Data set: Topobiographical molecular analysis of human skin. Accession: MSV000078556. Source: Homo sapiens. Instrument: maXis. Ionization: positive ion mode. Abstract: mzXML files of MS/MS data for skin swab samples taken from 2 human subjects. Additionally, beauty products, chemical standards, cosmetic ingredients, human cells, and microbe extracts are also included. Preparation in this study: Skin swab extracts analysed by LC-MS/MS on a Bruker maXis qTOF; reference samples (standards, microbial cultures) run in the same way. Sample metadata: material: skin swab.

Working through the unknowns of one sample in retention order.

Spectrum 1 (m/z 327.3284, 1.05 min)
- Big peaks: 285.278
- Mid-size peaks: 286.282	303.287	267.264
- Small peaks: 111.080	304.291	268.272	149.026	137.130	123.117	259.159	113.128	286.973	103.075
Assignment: Best ion formula, uncertain: C21H43O2+. A better scan would help confirm this.
Possible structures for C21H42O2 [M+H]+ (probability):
- 0.12 propyl octadecanoate, CCCCCCCCCCCCCCCCCC(=O)OCCC
- 0.06 propan-2-yl octadecanoate, CCCCCCCCCCCCCCCCCC(=O)OC(C)C
- 0.03 Pentadecyl hexanoate, CCCCCCCCCCCCCCCOC(=O)CCCCC
- 0.79 something else

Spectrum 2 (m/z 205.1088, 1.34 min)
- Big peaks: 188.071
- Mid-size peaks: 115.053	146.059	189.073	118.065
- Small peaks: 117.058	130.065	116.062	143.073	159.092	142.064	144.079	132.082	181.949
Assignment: Probably not a sample metabolite as such: calcium adduct ion, CaC6H19N3O2+. A better scan would help confirm this.

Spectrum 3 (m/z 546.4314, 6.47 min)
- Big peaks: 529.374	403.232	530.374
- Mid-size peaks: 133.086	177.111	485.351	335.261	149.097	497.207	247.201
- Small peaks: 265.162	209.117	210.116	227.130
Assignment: Best ion formula, uncertain: C30H60NO7+. A better scan would help confirm this. Much of the strong signal is not assigned to this ion.

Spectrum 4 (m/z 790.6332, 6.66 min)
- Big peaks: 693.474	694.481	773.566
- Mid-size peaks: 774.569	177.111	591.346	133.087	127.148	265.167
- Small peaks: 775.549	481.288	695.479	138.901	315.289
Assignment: Best ion formula, uncertain: C44H89NO8P+.

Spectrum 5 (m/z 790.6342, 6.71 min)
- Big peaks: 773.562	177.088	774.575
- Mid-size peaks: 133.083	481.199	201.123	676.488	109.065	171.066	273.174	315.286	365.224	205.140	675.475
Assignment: Best ion formula, uncertain: C44H89NO8P+. A better scan would help confirm this.

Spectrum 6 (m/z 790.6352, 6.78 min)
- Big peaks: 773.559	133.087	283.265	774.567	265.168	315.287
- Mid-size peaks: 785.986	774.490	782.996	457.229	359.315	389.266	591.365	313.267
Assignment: Best ion formula, uncertain: C44H89NO8P+. A better scan would help confirm this.

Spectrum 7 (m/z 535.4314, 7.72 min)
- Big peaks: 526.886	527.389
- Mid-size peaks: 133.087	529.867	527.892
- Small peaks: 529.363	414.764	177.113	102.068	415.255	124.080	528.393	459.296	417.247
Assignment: Best ion formula, uncertain: C28H59N2O7+. This ion alone may not settle the call.

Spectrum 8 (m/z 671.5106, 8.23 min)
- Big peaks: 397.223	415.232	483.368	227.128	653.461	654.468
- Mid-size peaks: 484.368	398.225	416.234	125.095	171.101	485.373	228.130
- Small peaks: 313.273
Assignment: Best ion formula, uncertain: C38H71O9+.

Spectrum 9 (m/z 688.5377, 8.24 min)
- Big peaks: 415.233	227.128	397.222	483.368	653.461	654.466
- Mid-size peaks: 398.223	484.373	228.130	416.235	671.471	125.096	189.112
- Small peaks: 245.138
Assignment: Best ion formula, uncertain: C38H74NO9+. Much of the strong signal is not assigned to this ion.

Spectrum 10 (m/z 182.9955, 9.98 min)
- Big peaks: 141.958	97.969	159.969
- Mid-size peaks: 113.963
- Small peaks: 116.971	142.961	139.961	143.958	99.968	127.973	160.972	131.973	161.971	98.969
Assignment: Reads as inorganic or metal-containing ion.
